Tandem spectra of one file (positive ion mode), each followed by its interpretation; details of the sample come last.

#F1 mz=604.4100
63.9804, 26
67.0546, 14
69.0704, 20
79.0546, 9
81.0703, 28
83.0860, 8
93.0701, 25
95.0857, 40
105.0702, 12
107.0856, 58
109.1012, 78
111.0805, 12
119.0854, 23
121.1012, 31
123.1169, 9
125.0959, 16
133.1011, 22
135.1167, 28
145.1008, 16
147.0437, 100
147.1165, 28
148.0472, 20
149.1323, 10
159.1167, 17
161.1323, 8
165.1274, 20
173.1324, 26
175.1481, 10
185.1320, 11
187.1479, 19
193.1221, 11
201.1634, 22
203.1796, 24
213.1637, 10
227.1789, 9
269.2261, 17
Small ions: 173.1324 C13H17+, 165.1274 C11H17O+, 161.1323 C12H17+, 159.1167 C12H15+, 149.1323 C11H17+, 125.0959 C8H13O+, 119.0854 C9H11+, 111.0805 C7H11O+, 109.1012 C8H13+, 107.0856 C8H11+, 105.0702 C8H9+, 95.0857 C7H11+, 93.0701 C7H9+, 83.0860 C6H11+, 81.0703 C6H9+, 79.0546 C6H7+, 69.0704 C5H9+, 67.0546 C5H7+. Retention time: 387 s.

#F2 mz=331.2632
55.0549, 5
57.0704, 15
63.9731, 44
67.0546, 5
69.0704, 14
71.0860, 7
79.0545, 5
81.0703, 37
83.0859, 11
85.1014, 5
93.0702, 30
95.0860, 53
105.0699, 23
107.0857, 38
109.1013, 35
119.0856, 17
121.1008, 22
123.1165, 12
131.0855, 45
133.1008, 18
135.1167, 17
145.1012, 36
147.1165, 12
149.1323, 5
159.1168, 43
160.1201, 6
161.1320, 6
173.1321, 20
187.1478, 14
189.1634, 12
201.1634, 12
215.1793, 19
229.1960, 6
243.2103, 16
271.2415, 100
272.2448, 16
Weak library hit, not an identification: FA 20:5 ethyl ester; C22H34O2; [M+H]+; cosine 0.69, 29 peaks. Small ions: 159.1168 C12H15+, 149.1323 C11H17+, 131.0855 C10H11+, 119.0856 C9H11+, 109.1013 C8H13+, 107.0857 C8H11+, 105.0699 C8H9+, 95.0860 C7H11+, 93.0702 C7H9+, 85.1014 C6H13+, 83.0859 C6H11+, 81.0703 C6H9+, 71.0860 C5H11+, 69.0704 C5H9+, 57.0704 C4H9+. Retention time: 391 s.

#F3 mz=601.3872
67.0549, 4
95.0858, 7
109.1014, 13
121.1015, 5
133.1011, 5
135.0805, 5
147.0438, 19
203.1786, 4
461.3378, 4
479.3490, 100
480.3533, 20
Small ions: 135.0805 C9H11O+, 109.1014 C8H13+, 95.0858 C7H11+. Retention time: 393 s.

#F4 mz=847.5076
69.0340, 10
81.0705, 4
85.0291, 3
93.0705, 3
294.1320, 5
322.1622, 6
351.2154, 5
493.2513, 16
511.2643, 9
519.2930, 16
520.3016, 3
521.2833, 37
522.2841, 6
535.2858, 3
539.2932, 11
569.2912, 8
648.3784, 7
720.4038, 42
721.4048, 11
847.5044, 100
Small ions: 93.0705 C7H9+, 85.0291 C4H5O2+, 81.0705 C6H9+, 69.0340 C4H5O+. Retention time: 395 s.

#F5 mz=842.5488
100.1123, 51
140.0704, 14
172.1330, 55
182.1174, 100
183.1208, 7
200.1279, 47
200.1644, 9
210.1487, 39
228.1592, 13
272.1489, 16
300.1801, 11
Small ions: 140.0704 C7H10NO2+, 100.1123 C6H14N+. Retention time: 395 s.

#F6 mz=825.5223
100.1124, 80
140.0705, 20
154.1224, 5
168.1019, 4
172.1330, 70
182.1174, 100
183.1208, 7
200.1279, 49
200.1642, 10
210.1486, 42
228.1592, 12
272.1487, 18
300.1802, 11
Small ions: 140.0705 C7H10NO2+, 100.1124 C6H14N+. Retention time: 395 s.

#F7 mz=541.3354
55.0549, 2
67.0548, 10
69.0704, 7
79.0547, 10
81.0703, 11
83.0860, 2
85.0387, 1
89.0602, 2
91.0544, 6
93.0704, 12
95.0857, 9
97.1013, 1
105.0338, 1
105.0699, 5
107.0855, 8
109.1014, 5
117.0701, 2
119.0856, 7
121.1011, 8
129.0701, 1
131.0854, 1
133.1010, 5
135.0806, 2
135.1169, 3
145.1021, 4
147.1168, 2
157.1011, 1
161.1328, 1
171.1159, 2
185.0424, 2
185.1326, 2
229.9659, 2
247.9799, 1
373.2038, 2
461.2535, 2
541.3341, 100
Small ions: 161.1328 C12H17+, 157.1011 C12H13+, 135.0806 C9H11O+, 131.0854 C10H11+, 129.0701 C10H9+, 119.0856 C9H11+, 117.0701 C9H9+, 109.1014 C8H13+, 107.0855 C8H11+, 105.0699 C8H9+, 97.1013 C7H13+, 95.0857 C7H11+, 93.0704 C7H9+, 91.0544 C7H7+, 89.0602 C4H9O2+, 83.0860 C6H11+, 81.0703 C6H9+, 79.0547 C6H7+, 69.0704 C5H9+, 67.0548 C5H7+, 55.0549 C4H7+. Retention time: 405 s.

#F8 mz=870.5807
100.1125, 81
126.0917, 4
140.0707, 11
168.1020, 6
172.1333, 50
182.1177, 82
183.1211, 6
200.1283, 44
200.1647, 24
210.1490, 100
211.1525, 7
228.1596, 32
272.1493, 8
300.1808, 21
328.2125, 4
Small ions: 172.1333 C9H18NO2+, 140.0707 C7H10NO2+, 100.1125 C6H14N+. Retention time: 417 s.

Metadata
Source: Euphorbiaceae
MS platform: Q-Exactive Plus
Preparation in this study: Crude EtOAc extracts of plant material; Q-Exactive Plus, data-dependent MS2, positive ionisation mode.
Setting: New Caledonia
Method: Q-Exactive Plus, ddMS2, positive mode
Material: plant crude extract
Extract: ethyl acetate
Dataset: New Caledonian Euphorbiaceae part1
